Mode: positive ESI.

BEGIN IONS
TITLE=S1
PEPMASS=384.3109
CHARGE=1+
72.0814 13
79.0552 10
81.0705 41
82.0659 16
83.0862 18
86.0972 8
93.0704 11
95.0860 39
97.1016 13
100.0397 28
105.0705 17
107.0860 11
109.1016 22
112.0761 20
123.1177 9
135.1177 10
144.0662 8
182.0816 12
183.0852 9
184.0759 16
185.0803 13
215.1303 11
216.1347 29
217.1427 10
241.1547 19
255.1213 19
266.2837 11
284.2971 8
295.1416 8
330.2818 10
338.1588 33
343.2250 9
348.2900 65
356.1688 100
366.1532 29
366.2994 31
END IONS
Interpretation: Losses from the precursor: 2 H2O to 348.2900. Assigned ions: 348.2900 C22H38NO2+, 95.0860 C7H11+, 81.0705 C6H9+. Ion formula C22H42NO4+; adduct and structure open. (p = 0.98). Retention 12.2 min.

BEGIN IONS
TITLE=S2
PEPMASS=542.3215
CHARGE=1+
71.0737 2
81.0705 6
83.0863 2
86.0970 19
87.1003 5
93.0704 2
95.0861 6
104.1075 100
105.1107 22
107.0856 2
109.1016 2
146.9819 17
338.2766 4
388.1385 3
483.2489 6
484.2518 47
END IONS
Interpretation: Main product ions: 146.9819 C2H5NaO4P+, 104.1075 C5H14NO+, 86.0970 C5H12N+. Ion C26H50NNaO7P+, likely [M+Na]+ of C26H50NO7P; structure open. (p = 0.92). Retention 12.2 min.

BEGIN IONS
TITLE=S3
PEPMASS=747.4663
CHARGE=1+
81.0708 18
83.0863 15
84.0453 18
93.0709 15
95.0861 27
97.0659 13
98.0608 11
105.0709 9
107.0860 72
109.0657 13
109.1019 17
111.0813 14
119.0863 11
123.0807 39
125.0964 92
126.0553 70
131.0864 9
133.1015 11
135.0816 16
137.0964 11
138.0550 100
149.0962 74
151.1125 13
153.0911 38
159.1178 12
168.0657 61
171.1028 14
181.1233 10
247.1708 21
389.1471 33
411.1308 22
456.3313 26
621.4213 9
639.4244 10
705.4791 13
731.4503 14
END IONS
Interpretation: By mass alone: 149.0962 C10H13O+, 138.0550 C7H8NO2+, 126.0553 C6H8NO2+, 125.0964 C8H13O+, 107.0860 C8H11+. Formula: undetermined. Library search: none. Retention 12.3 min.

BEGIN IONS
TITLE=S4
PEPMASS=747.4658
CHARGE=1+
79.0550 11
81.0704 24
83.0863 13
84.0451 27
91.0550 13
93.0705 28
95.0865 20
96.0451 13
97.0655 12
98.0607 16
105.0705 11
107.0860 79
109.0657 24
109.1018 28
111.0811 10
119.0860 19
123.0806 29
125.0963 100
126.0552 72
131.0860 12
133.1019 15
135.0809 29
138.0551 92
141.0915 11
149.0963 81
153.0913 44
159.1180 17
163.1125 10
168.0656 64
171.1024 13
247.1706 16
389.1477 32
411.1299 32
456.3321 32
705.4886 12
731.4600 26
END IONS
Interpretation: By mass alone: 149.0963 C10H13O+, 138.0551 C7H8NO2+, 126.0552 C6H8NO2+, 125.0963 C8H13O+, 107.0860 C8H11+. Formula: undetermined. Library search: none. Retention 12.3 min.

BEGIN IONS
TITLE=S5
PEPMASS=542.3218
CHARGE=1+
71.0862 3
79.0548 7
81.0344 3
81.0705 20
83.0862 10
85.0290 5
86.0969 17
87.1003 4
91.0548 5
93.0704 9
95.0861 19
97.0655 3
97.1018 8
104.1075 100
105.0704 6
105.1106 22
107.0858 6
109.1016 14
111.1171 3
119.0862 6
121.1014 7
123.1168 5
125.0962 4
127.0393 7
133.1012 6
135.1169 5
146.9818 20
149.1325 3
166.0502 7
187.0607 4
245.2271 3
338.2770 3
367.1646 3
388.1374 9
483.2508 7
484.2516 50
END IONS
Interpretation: Ion C26H50NNaO7P+, likely [M+Na]+ of C26H50NO7P; structure open. Class: Glycerophospholipids. This scan alone may not settle the call. (p = 0.91). Retention 12.3 min.

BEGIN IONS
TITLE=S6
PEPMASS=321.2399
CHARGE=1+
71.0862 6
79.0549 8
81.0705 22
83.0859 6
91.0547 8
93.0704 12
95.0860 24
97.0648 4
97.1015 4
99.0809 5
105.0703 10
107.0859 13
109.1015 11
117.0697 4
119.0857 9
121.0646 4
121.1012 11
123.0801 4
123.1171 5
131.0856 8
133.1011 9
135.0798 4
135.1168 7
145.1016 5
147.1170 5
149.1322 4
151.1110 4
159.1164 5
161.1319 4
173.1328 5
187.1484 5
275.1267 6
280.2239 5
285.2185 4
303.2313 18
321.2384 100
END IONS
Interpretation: Losses from the precursor: 2 H2O to 285.2185. By mass alone: 121.1012 C9H13+, 109.1015 C8H13+, 107.0859 C8H11+, 95.0860 C7H11+, 93.0704 C7H9+. Formula: undetermined. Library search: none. Retention 12.4 min.

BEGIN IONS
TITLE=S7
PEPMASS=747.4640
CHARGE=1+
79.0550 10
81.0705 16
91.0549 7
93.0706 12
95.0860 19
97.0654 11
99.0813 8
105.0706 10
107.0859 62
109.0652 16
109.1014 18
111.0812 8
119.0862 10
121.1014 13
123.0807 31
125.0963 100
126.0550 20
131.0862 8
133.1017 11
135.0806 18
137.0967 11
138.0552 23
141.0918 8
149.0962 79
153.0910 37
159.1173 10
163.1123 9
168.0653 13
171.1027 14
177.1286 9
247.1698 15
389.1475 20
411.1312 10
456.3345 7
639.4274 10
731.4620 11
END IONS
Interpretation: By mass alone: 149.0962 C10H13O+, 138.0552 C7H8NO2+, 125.0963 C8H13O+, 123.0807 C8H11O+, 107.0859 C8H11+. Ranked ion formulas (unconfirmed): C37H67N2O13+ (score 0.38, explains 85%). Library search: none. Retention 12.4 min.

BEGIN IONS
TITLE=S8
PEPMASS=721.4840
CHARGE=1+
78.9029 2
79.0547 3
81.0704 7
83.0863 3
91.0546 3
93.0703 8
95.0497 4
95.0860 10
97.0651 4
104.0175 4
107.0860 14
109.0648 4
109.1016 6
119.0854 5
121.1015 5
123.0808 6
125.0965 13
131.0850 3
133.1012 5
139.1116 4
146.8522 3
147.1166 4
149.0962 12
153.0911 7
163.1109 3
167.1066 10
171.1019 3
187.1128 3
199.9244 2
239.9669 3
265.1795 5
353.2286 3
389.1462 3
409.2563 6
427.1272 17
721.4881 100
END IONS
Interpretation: By mass alone: 149.0962 C10H13O+, 125.0965 C8H13O+, 107.0860 C8H11+, 95.0860 C7H11+, 93.0703 C7H9+. Formula: undetermined. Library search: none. Retention 12.5 min.

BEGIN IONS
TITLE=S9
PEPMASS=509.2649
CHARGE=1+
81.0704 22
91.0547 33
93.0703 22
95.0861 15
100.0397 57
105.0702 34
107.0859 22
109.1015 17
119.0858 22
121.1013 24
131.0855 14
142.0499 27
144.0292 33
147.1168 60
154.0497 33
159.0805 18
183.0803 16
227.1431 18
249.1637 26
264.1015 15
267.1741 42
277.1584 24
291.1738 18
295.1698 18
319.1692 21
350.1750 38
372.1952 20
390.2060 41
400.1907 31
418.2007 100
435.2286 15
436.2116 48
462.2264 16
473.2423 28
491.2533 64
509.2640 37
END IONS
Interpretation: Main product ions: 491.2533 C29H35N2O5+, 436.2116 C26H30NO5+, 418.2007 C26H28NO4+, 267.1741 C19H23O+, 147.1168 C11H15+, 100.0397 C4H6NO2+. Ion C29H37N2O6+, likely [M+H]+ of C29H36N2O6; structure open. (p = 0.87). Retention 12.5 min.

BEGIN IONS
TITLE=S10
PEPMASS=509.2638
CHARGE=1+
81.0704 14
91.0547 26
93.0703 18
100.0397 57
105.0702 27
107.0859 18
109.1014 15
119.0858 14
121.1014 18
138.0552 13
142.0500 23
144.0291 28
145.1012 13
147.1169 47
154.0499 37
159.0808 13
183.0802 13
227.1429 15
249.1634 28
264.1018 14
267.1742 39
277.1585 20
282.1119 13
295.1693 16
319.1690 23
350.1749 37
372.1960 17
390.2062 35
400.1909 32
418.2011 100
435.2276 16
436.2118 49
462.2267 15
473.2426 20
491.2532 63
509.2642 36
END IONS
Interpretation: Losses from the precursor: H2O to 491.2532, 2 H2O to 473.2426, C3H9NO2 to 418.2011. Peaks explained: 436.2118 C26H30NO5+, 418.2011 C26H28NO4+, 100.0397 C4H6NO2+. Ion C29H37N2O6+, likely [M+H]+ of C29H36N2O6; structure open. (p = 0.87). Retention 12.5 min.

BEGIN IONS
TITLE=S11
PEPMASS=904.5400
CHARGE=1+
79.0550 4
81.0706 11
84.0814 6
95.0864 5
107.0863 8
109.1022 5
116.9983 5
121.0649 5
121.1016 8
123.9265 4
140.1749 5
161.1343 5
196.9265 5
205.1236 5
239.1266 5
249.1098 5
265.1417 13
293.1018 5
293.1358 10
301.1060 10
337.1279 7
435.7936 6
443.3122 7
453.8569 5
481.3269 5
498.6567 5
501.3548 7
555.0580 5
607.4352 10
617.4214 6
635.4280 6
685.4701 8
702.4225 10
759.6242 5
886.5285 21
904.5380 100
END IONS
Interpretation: By mass alone: 121.1016 C9H13+, 121.0649 C8H9O+. Formula: undetermined. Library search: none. Retention 12.5 min.

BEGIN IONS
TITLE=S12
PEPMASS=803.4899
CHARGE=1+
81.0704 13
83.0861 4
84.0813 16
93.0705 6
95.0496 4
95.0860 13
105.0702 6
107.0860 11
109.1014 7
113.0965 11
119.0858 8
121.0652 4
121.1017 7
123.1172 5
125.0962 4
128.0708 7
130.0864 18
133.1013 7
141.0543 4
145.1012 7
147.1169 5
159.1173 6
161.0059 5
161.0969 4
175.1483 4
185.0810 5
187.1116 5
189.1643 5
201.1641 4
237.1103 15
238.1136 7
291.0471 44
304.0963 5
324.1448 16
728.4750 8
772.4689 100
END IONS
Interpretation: By mass alone: 130.0864 C6H12NO2+, 113.0965 C7H13O+, 95.0860 C7H11+, 84.0813 C5H10N+, 81.0704 C6H9+. Often a marker: 84.0813 (lysine or pipecolate immonium); isomers are possible. Formula: undetermined. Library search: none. Retention 12.5 min.

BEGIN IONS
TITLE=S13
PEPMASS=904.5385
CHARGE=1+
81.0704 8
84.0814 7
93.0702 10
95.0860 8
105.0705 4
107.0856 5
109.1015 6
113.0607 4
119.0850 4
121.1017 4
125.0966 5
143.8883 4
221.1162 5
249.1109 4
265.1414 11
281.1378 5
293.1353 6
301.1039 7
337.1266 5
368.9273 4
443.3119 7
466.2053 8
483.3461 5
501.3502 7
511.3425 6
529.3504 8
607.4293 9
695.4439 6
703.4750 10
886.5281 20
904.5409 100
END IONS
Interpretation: Losses from the precursor: H2O to 886.5281. By mass alone: 125.0966 C8H13O+, 109.1015 C8H13+, 95.0860 C7H11+, 93.0702 C7H9+, 81.0704 C6H9+. Formula: undetermined. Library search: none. Retention 12.5 min.

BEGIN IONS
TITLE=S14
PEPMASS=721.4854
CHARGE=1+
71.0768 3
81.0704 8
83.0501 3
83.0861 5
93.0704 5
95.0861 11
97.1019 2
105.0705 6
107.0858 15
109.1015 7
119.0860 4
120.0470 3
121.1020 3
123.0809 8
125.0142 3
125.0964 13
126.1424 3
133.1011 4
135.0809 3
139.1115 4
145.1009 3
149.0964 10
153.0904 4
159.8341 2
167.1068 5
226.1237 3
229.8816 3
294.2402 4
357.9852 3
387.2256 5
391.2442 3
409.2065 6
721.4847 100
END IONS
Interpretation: By mass alone: 149.0964 C10H13O+, 125.0964 C8H13O+, 123.0809 C8H11O+, 107.0858 C8H11+, 95.0861 C7H11+. Formula: undetermined. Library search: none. Retention 12.5 min.

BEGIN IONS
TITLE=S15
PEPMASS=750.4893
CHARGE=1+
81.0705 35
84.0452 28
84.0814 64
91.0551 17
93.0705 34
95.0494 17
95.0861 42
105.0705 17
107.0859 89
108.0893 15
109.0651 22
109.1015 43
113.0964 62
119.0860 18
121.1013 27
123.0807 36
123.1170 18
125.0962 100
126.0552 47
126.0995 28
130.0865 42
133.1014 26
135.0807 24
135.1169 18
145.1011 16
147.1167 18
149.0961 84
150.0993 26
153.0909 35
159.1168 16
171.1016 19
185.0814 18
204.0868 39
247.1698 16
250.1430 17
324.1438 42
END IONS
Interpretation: By mass alone: 149.0961 C10H13O+, 126.0552 C6H8NO2+, 125.0962 C8H13O+, 113.0964 C7H13O+, 107.0859 C8H11+. Formula: undetermined. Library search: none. Retention 12.6 min.

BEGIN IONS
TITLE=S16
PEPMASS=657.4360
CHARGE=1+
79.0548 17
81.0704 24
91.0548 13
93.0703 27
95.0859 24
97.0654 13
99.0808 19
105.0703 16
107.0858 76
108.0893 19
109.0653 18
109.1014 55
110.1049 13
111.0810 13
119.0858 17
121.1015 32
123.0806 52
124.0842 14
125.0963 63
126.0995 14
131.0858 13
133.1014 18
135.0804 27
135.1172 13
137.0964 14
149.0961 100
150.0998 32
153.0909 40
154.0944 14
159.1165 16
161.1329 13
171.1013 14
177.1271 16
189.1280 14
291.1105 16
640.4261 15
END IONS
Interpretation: Fragments: 149.0961 C10H13O+, 107.0858 C8H11+. [M+H]+ of C39H60O8; a weak lead is C=CC=CCCC1OC2CCC3(C)OC4C(O)CC5(C)OC(CCC=C(C)C(C)=CC=O)C(C)CC5OC4CC3OC2CCC1(C)O or something close to it. (p = 0.51). Retention 12.6 min.
Structure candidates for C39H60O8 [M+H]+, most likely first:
0.17 C=CC=CCCC1OC2CCC3(C)OC4C(O)CC5(C)OC(CCC=C(C)C(C)=CC=O)C(C)CC5OC4CC3OC2CCC1(C)O
0.10 C=CC=CCCC1CC(C)(O)CC2OC3CC4OC5CC(C)C(CCC=C(C)C(C)=CC=O)OC5(C)CC(O)C4OC3(C)CCC2O1
0.73 something else

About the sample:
Instrument: Q Exactive
Run details: medium: YMS; run type: medium control; extract: methanol
Study: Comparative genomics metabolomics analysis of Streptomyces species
